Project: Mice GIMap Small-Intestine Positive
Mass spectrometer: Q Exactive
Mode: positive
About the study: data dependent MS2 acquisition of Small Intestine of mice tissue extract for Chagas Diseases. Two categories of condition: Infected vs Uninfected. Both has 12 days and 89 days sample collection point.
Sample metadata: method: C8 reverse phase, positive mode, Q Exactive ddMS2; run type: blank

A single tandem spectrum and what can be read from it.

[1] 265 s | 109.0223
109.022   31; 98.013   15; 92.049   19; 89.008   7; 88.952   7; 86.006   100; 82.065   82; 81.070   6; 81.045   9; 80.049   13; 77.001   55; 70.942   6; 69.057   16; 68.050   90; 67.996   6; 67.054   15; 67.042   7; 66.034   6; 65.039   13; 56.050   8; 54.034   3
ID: No formula scored well. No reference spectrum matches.
